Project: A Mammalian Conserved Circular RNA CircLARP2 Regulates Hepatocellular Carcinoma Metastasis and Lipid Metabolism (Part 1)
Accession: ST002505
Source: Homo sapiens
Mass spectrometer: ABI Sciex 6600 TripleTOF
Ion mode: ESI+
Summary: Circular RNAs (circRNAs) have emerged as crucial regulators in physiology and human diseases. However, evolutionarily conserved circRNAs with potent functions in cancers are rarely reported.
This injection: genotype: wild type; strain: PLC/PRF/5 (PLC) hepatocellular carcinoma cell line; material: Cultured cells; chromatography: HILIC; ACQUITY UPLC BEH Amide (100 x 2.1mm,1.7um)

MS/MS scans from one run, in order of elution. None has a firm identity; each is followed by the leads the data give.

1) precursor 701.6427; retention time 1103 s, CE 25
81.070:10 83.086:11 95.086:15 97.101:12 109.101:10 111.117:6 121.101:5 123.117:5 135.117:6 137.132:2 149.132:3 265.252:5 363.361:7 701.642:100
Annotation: Ion formula probably C46H85O4+. (p = 0.86).
Fragment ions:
  81.070 = C6H9+
  83.086 = C6H11+
  95.086 = C7H11+
  97.101 = C7H13+
  109.101 = C8H13+
  111.117 = C8H15+
  121.101 = C9H13+
  123.117 = C9H15+
  135.117 = C10H15+
  137.132 = C10H17+
  149.132 = C11H17+
  265.252 = C18H33O+
  363.361 = C25H47O+
  701.642 = C46H85O4+ precursor

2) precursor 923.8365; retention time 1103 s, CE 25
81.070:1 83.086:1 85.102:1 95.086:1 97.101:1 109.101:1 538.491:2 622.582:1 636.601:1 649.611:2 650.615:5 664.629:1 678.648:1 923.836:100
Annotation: Ion formula probably C59H112NaO5+. This ion alone may not settle the call.

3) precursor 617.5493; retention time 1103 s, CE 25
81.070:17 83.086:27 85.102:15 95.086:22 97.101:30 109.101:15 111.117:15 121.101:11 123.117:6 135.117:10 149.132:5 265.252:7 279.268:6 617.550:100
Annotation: Ion formula probably C40H73O4+. The spectrum may be mixed.
Fragment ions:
  81.070 = C6H9+
  83.086 = C6H11+
  85.102 = C6H13+
  95.086 = C7H11+
  97.101 = C7H13+
  109.101 = C8H13+
  111.117 = C8H15+
  121.101 = C9H13+
  123.117 = C9H15+
  135.117 = C10H15+
  149.132 = C11H17+
  279.268 = C19H35O+
  617.550 = C40H73O4+ precursor

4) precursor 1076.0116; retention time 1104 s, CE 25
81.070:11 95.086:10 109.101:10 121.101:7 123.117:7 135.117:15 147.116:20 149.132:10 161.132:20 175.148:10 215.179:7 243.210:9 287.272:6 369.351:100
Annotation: Fragments with one fitting formula: 161.132 C12H17+, 149.132 C11H17+, 147.116 C11H15+, 135.117 C10H15+, 123.117 C9H15+, 121.101 C9H13+, 109.101 C8H13+, 95.086 C7H11+, 81.070 C6H9+.

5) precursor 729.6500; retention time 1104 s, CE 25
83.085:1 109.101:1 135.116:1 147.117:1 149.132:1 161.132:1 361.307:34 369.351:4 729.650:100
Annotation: A weak lead: CE 22:1, C49H86O2, [M+Na]+. (p = 0.68).
Fragment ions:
  361.307 = C22H42NaO2+
  369.351 = C27H45+
  729.650 = C49H86NaO2+ precursor

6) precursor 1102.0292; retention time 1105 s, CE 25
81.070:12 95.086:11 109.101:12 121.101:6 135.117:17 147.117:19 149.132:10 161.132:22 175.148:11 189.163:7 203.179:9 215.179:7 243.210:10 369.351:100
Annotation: Fragments with one fitting formula: 161.132 C12H17+, 149.132 C11H17+, 147.117 C11H15+, 135.117 C10H15+, 121.101 C9H13+, 109.101 C8H13+, 95.086 C7H11+, 81.070 C6H9+.

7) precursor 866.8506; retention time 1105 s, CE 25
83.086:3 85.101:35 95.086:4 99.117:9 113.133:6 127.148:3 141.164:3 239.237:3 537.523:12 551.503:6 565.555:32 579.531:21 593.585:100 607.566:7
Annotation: Ion formula probably C55H112NO5+.
Fragment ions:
  85.101 = C6H13+
  95.086 = C7H11+
  99.117 = C7H15+
  113.133 = C8H17+
  537.523 = C35H69O3+
  565.555 = C37H73O3+
  593.585 = C39H77O3+

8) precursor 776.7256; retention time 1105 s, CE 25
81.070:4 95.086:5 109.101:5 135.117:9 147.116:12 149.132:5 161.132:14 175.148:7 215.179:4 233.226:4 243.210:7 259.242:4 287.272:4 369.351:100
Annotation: A weak lead: CE 26:3, C53H90O2, [M+NH4]+. (p = 0.63).
Fragment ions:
  95.086 = C7H11+
  109.101 = C8H13+
  135.117 = C10H15+
  147.116 = C11H15+
  149.132 = C11H17+
  161.132 = C12H17+
  175.148 = C13H19+
  243.210 = C18H27+
  369.351 = C27H45+

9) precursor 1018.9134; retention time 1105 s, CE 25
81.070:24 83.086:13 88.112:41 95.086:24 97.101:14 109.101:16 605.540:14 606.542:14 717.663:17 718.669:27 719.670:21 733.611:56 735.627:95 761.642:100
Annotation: Ion formula probably C67H120NO5+. This ion alone may not settle the call. (p = 0.66).
Fragment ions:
  81.070 = C6H9+
  83.086 = C6H11+
  88.112 = C5H14N+
  95.086 = C7H11+
  97.101 = C7H13+
  109.101 = C8H13+
  605.540 = C38H71NO4+•
  717.663 = C46H87NO4+•
  719.670 = C50H87O2+
  735.627 = C49H83O4+
  761.642 = C51H85O4+

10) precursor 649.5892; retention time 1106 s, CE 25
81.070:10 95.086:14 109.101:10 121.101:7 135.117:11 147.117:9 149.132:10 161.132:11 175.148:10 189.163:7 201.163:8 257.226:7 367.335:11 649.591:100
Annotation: Ion formula probably C45H77O2+. (p = 0.89).
Fragment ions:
  81.070 = C6H9+
  95.086 = C7H11+
  109.101 = C8H13+
  121.101 = C9H13+
  135.117 = C10H15+
  147.117 = C11H15+
  149.132 = C11H17+
  161.132 = C12H17+
  175.148 = C13H19+
  189.163 = C14H21+
  201.163 = C15H21+
  257.226 = C19H29+
  367.335 = C27H43+
  649.591 = C45H77O2+ precursor

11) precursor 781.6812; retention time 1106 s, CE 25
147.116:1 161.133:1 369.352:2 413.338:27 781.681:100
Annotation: Ion formula C53H90NaO2+; adduct and structure open. This ion alone may not settle the call.

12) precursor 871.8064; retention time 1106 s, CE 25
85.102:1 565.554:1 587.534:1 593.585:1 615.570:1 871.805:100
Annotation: Ion formula probably C55H108NaO5+.
Fragment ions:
  85.102 = C6H13+
  565.554 = C37H73O3+
  593.585 = C39H77O3+
  615.570 = C39H76NaO3+
  871.805 = C55H108NaO5+ precursor

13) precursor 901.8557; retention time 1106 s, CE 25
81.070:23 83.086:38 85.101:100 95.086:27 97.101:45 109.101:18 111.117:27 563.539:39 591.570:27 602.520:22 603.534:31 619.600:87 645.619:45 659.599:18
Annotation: Ion formula probably C59H113O5+.
Fragment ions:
  81.070 = C6H9+
  83.086 = C6H11+
  85.101 = C6H13+
  95.086 = C7H11+
  97.101 = C7H13+
  109.101 = C8H13+
  111.117 = C8H15+
  563.539 = C37H71O3+
  591.570 = C39H75O3+
  603.534 = C39H71O4+
  645.619 = C43H81O3+
  659.599 = C43H79O4+

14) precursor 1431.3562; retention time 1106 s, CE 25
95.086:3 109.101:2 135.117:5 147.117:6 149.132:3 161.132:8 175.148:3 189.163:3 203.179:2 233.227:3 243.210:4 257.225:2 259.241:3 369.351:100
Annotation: A weak lead: CE 22:1, C49H86O2, [2M+NH4]+. This ion alone may not settle the call. (p = 0.64).
Fragment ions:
  135.117 = C10H15+
  147.117 = C11H15+
  161.132 = C12H17+
  243.210 = C18H27+
  369.351 = C27H45+

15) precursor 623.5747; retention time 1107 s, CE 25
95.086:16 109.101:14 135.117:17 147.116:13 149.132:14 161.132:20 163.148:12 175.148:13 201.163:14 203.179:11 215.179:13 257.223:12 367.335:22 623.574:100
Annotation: Ion formula probably C43H75O2+. (p = 0.52).
Fragment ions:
  95.086 = C7H11+
  109.101 = C8H13+
  135.117 = C10H15+
  147.116 = C11H15+
  149.132 = C11H17+
  161.132 = C12H17+
  163.148 = C12H19+
  175.148 = C13H19+
  201.163 = C15H21+
  203.179 = C15H23+
  215.179 = C16H23+
  367.335 = C27H43+
  623.574 = C43H75O2+ precursor

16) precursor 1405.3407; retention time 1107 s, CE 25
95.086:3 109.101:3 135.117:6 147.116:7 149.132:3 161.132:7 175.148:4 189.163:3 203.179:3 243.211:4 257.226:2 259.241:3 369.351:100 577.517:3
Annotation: Fragments with one fitting formula: 161.132 C12H17+, 135.117 C10H15+.

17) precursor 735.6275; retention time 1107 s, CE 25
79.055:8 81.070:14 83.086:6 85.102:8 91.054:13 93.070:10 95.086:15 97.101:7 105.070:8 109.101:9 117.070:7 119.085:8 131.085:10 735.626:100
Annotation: Fragments with one fitting formula: 131.085 C10H11+, 119.085 C9H11+, 117.070 C9H9+, 109.101 C8H13+, 105.070 C8H9+, 97.101 C7H13+, 95.086 C7H11+, 93.070 C7H9+, 91.054 C7H7+, 85.102 C6H13+, 83.086 C6H11+, 81.070 C6H9+, 79.055 C6H7+. Possible markers: 91.054 (benzyl or tropylium).

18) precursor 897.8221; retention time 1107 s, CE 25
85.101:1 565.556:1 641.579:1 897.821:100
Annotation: Ion formula probably C57H110NaO5+.
Fragment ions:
  85.101 = C6H13+
  565.556 = C37H73O3+
  897.821 = C57H110NaO5+ precursor

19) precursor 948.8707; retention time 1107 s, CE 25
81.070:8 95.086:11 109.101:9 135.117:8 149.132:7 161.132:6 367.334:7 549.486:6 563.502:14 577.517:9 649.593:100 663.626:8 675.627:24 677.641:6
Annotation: Fragments with one fitting formula: 149.132 C11H17+, 135.117 C10H15+, 109.101 C8H13+, 95.086 C7H11+, 81.070 C6H9+.

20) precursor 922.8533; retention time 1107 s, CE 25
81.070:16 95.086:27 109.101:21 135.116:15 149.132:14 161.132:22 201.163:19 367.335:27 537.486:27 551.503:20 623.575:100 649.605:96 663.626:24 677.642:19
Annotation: Fragments with one fitting formula: 161.132 C12H17+, 135.116 C10H15+, 109.101 C8H13+, 95.086 C7H11+, 81.070 C6H9+.

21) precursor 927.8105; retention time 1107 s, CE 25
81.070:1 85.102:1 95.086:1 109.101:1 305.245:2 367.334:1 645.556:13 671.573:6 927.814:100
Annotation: Fragments with one fitting formula: 95.086 C7H11+, 85.102 C6H13+.

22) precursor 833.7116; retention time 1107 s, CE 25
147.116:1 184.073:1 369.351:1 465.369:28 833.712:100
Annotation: Likely the lipid CE 30:5 (C57H94O2, [M+Na]+). This ion alone may not settle the call. (p = 0.85).
Fragment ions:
  369.351 = C27H45+
  465.369 = C30H50NaO2+
  833.712 = C57H94NaO2+ precursor

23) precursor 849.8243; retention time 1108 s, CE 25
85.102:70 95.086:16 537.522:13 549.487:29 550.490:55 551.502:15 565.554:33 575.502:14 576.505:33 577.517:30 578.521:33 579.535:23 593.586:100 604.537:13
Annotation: Ion formula probably C55H109O5+.
Fragment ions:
  85.102 = C6H13+
  95.086 = C7H11+
  551.502 = C35H67O4+
  579.535 = C37H71O4+
  593.586 = C39H77O3+

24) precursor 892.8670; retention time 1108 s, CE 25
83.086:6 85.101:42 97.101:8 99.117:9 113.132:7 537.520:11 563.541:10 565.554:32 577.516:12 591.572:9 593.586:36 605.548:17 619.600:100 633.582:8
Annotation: Ion formula C57H114NO5+; adduct and structure open.

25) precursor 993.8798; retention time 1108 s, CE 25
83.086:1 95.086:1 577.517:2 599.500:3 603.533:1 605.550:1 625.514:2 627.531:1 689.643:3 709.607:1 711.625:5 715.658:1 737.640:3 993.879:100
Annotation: C63H118NaO6+; most likely C63H118O6 as [M+Na]+. No structure assigned. Class: Glycerolipids. (p = 0.86).
Fragment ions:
  83.086 = C6H11+
  95.086 = C7H11+
  577.517 = C35H70NaO4+
  599.500 = C37H68NaO4+
  627.531 = C39H72NaO4+
  711.625 = C45H84NaO4+
  715.658 = C45H88NaO4+
  737.640 = C47H86NaO4+
  993.879 = C63H118NaO6+ precursor

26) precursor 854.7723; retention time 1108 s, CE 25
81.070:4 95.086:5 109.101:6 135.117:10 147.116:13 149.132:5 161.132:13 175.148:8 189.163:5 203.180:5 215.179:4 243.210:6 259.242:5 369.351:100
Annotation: A weak lead: CE 32:6, C59H96O2, [M+NH4]+. (p = 0.59).
Fragment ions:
  81.070 = C6H9+
  95.086 = C7H11+
  109.101 = C8H13+
  135.117 = C10H15+
  147.116 = C11H15+
  149.132 = C11H17+
  161.132 = C12H17+
  175.148 = C13H19+
  189.163 = C14H21+
  203.180 = C15H23+
  215.179 = C16H23+
  259.242 = C19H31+
  369.351 = C27H45+

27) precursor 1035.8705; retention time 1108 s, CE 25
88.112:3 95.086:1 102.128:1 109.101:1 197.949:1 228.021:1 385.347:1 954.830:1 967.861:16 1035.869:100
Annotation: Ion formula C65H120KO6+; adduct and structure open. This ion alone may not settle the call.

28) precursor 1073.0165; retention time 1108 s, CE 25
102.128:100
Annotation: Ion formula probably C69H134NO6+. (p = 0.66)

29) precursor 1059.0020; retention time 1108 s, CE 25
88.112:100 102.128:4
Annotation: Ion formula probably C68H132NO6+. (p = 0.72)
